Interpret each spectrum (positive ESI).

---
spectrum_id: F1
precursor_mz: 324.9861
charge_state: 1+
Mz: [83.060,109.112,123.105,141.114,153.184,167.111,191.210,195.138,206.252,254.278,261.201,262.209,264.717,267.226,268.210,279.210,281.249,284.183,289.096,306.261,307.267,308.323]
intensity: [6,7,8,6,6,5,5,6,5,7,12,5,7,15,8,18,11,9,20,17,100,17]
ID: By mass alone: 83.060 C4H7N2+. No formula scored well. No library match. Eluted at 9.5 min.

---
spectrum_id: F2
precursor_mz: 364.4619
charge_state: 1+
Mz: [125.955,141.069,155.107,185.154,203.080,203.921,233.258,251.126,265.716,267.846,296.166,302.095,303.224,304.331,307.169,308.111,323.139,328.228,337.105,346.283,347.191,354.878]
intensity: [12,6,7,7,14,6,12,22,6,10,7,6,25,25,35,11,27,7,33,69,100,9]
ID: By mass alone: 155.107 C9H15O2+, 141.069 C11H9+. No formula scored well. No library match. Eluted at 10.4 min.

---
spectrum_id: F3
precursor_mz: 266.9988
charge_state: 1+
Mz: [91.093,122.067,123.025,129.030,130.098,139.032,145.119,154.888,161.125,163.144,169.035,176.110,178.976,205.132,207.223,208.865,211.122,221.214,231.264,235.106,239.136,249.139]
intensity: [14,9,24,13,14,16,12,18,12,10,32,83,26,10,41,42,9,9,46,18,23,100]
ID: No formula scored well. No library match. Eluted at 11.2 min.

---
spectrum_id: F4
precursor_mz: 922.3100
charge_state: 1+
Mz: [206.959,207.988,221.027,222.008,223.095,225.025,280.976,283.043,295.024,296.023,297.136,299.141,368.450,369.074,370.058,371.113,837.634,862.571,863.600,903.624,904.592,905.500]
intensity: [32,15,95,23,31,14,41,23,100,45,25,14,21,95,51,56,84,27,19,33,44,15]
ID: Reads as siloxane background ion. A better scan would help confirm this. (p = 0.93). Eluted at 24.9 min.

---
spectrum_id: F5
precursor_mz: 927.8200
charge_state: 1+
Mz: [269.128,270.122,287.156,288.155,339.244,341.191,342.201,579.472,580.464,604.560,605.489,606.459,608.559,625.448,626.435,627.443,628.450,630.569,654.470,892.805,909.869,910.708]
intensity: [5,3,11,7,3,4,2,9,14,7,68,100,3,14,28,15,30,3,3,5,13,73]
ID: Best ion formula, uncertain: C59H108NO6+. The selected precursor is its M+1 isotope peak. Eluted at 28.1 min.

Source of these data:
Source: Homo sapiens
Instrument: LTQ Velos ETD
Method: LC-MS/MS lipidomics, positive mode
Material: blood plasma
Clinical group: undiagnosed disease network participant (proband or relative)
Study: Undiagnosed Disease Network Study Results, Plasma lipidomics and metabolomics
